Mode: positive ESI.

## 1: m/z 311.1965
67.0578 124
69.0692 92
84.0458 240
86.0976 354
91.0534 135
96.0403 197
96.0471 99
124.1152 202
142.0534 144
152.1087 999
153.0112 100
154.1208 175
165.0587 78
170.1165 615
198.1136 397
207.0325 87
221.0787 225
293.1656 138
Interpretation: Fragments with one fitting formula: 86.0976 C5H12N+, 69.0692 C5H9+. Often a marker: 86.0976 (leucine or isoleucine immonium); isomers are possible. No confident formula. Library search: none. Retention time: 994 s.

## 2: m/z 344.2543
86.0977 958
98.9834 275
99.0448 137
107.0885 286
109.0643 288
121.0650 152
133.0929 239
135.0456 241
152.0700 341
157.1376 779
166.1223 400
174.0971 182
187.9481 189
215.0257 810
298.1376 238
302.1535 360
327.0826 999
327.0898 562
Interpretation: Fragments with one fitting formula: 99.0448 C5H7O2+, 86.0977 C5H12N+. Often a marker: 86.0977 (leucine or isoleucine immonium); isomers are possible. No confident formula. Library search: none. Retention time: 994 s.

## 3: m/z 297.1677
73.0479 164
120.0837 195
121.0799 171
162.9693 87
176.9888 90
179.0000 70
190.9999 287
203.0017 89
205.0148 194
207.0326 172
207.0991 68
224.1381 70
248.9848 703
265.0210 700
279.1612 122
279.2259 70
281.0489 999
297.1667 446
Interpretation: Likely siloxane background ion. Estimated probability 0.95. Retention time: 995 s.

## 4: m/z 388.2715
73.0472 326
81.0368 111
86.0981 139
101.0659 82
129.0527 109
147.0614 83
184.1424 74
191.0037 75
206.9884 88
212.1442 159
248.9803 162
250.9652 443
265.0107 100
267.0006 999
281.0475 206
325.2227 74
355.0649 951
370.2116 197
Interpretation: Likely siloxane background ion. Estimated probability 0.95. Retention time: 995 s.

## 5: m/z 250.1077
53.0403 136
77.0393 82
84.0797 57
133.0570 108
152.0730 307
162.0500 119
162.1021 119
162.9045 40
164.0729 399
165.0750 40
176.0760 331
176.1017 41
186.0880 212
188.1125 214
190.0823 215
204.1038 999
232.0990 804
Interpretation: Tentative composition C13H16NO4+. Estimated probability 0.77. Retention time: 996 s.
Assigned peaks: 232.0990: C13H14NO3+ | 204.1038: C12H14NO2+ | 77.0393: C6H5+

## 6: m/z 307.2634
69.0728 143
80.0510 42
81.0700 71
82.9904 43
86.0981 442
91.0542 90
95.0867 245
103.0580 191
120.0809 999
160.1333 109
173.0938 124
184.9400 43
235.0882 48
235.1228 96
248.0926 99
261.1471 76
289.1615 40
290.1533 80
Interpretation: Fragments with one fitting formula: 95.0867 C7H11+, 91.0542 C7H7+, 81.0700 C6H9+. No confident formula. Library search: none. Retention time: 996 s.

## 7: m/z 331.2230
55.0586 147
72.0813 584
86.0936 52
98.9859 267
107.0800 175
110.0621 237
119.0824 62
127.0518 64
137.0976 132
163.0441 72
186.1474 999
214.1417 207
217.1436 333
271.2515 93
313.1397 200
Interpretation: Fragments with one fitting formula: 137.0976 C9H13O+, 72.0813 C4H10N+. No confident formula. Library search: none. Retention time: 996 s.

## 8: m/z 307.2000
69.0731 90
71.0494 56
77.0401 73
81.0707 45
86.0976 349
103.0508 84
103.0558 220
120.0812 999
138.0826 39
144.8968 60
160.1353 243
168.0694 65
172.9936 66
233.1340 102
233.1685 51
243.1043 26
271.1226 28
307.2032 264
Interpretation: Fragments with one fitting formula: 120.0812 C8H10N+, 86.0976 C5H12N+. Often a marker: 120.0812 (phenylalanine immonium), 86.0976 (leucine or isoleucine immonium); isomers are possible. Formula candidates: C17H27N2O3+ (score 0.22, explains 42%). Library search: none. Retention time: 997 s.

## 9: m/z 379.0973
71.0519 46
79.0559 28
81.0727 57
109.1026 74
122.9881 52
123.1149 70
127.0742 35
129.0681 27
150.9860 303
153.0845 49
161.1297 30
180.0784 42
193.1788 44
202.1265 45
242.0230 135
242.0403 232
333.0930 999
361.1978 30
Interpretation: Mass differences fit CH2O2 to 333.0930. Fragments with one fitting formula: 109.1026 C8H13+. No confident formula. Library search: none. Retention time: 998 s.

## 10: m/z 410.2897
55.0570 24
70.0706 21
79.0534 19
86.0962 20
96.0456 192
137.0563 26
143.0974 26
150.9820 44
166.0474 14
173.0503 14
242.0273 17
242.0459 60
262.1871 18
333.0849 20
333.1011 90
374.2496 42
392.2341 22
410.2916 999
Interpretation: Tentative composition C23H40NO5+. Retention time: 998 s.

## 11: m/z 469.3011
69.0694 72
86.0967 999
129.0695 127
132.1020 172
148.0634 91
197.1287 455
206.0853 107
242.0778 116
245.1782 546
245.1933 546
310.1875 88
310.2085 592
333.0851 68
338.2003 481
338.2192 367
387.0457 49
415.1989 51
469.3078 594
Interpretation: Fragments with one fitting formula: 86.0967 C5H12N+, 69.0694 C5H9+. Often a marker: 86.0967 (leucine or isoleucine immonium); isomers are possible. No confident formula. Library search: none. Retention time: 998 s.

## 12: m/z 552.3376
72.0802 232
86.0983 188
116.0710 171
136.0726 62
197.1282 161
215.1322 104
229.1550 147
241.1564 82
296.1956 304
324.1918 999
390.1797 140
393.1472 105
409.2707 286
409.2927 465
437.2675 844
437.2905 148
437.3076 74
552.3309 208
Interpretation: Fragments with one fitting formula: 116.0710 C5H10NO2+, 72.0802 C4H10N+. No confident formula. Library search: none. Retention time: 998 s.

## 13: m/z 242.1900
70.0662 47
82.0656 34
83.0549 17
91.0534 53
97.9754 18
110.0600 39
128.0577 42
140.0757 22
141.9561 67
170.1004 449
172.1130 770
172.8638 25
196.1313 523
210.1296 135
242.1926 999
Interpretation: Tentative composition C17H24N+. Retention time: 999 s.

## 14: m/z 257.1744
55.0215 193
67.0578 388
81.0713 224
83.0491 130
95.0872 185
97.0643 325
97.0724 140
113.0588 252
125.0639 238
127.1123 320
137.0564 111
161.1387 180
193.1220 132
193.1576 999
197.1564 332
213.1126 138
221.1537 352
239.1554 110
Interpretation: Tentative composition C14H25O4+. A better scan would help confirm this. Retention time: 999 s.

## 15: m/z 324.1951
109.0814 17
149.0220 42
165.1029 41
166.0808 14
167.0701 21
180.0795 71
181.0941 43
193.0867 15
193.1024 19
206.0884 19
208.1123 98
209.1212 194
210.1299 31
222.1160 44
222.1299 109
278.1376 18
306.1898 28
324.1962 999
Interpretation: Tentative composition C21H26NO2+. Retention time: 999 s.

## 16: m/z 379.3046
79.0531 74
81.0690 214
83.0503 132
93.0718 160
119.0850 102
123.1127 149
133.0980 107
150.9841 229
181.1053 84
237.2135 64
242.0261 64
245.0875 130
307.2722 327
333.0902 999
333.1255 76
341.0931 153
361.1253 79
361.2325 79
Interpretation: Tentative composition C20H43O6+. This spectrum alone may not be enough to confirm it. Much of the strong signal is not assigned to this ion. Retention time: 1000 s.

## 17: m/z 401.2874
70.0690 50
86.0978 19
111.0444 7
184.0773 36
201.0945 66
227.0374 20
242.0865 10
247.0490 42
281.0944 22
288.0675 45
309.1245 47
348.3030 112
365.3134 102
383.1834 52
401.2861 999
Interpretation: Mass differences fit HCl to 365.3134. Fragments with one fitting formula: 86.0978 C5H12N+. Often a marker: 86.0978 (leucine or isoleucine immonium); isomers are possible. No confident formula. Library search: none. Retention time: 1000 s.

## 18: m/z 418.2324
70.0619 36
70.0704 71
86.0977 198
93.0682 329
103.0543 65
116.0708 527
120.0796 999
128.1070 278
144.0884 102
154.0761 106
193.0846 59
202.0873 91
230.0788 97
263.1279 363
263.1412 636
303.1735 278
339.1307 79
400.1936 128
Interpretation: C22H32N3O5+; most likely C22H31N3O5 as [M+H]+. No structure assigned. Estimated probability 0.94. Retention time: 1000 s.
Ranked candidates for C22H31N3O5 [M+H]+: CCC(C)C(NC(C)=O)C(=O)NC(Cc1ccccc1)C(=O)N1CCCC1C(=O)O (in silico) 0.11 | CC(=O)NC(CC(C)C)C(=O)NC(Cc1ccccc1)C(=O)N1CCCC1C(=O)O (in silico) 0.10 | not listed 0.79
Assigned peaks: 303.1735: C20H21N3+• | 263.1412: C14H19N2O3+ | 263.1279: C15H19O4+ | 230.0788: C8H12N3O5+ | 202.0873: C12H12NO2+ | 128.1070: C7H14NO+ | 116.0708: C5H10NO2+ | 103.0543: C8H7+ | 86.0977: C5H12N+

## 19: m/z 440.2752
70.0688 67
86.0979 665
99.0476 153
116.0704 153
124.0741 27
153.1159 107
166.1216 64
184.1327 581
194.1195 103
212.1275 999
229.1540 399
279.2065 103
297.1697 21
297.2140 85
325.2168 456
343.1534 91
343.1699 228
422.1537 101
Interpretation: Tentative composition C22H38N3O6+. Estimated probability 0.81. Retention time: 1000 s.
Assigned peaks: 325.2168: C20H27N3O+• | 279.2065: C16H27N2O2+ | 229.1540: C11H21N2O3+ | 212.1275: C11H18NO3+ | 184.1327: C10H18NO2+ | 116.0704: C5H10NO2+

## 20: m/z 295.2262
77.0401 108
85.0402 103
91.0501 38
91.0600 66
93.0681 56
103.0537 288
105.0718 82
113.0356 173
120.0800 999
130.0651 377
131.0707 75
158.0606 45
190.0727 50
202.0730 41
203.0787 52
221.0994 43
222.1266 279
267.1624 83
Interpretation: Fragments with one fitting formula: 85.0402 C3H5N2O+. No confident formula. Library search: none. Retention time: 1001 s.

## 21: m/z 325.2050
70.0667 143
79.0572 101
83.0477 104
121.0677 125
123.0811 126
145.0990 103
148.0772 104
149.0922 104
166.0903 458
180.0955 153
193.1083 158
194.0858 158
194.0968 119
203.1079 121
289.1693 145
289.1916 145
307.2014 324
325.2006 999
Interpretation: No confident formula. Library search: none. Retention time: 1001 s.

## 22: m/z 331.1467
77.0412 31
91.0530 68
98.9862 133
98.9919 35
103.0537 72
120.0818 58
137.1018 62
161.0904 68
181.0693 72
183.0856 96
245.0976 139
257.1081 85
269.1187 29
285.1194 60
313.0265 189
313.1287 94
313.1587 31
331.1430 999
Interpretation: Fragments with one fitting formula: 120.0818 C8H10N+. Often a marker: 120.0818 (phenylalanine immonium); isomers are possible. No confident formula. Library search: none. Retention time: 1001 s.

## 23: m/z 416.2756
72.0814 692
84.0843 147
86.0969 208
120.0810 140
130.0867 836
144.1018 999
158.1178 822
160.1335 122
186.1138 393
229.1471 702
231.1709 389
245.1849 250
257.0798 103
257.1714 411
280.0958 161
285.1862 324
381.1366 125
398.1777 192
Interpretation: C20H38N3O6+; most likely C20H37N3O6 as [M+H]+. No structure assigned. Likely class: Carboxylic acids and derivatives. A better scan would help confirm this. Estimated probability 0.88. Retention time: 1001 s.
Assigned peaks: 285.1862: C19H25O2+ | 245.1849: C12H25N2O3+ | 231.1709: C11H23N2O3+ | 186.1138: C9H16NO3+ | 160.1335: C8H18NO2+ | 158.1178: C8H16NO2+ | 144.1018: C7H14NO2+ | 130.0867: C6H12NO2+ | 120.0810: C8H10N+ | 86.0969: C5H12N+ | 72.0814: C4H10N+

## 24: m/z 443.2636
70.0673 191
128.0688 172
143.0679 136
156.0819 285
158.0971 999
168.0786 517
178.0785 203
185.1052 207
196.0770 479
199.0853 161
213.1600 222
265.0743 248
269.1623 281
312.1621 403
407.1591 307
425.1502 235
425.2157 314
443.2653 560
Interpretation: C24H35N4O4+; most likely C24H34N4O4 as [M+H]+. No structure assigned. A better scan would help confirm this. Estimated probability 0.85. Retention time: 1001 s.
Assigned peaks: 443.2653: C24H35N4O4+ (precursor) | 269.1623: C12H21N4O3+ | 213.1600: C11H21N2O2+ | 199.0853: C9H13NO4+• | 196.0770: C13H10NO+ | 178.0785: C14H10+• | 168.0786: C9H12O3+• | 158.0971: C11H12N+ | 156.0819: C11H10N+

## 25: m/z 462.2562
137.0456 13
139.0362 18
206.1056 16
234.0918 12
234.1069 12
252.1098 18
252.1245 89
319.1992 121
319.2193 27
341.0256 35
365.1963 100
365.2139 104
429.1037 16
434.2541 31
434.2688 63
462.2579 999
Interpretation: C22H37N3NaO6+; most likely C22H37N3O6 as [M+Na]+. No structure assigned. Another ion of the same compound would help confirm this. Estimated probability 0.75. Retention time: 1001 s.
Assigned peaks: 462.2579: C22H37N3NaO6+ (precursor) | 319.1992: C16H28N2NaO3+ | 252.1245: C13H18NO4+ | 234.1069: C6H17N3NaO5+ | 234.0918: C16H12NO+ | 137.0456: C4H9O5+

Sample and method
Source given for the study: vinegar
Mass spectrometer: Agilent 5977B,  TripleTOF5600
Material: commercial vinegar
Study: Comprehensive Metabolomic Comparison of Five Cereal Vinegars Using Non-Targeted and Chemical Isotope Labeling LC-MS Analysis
Keywords: GC-MS, LC-MS
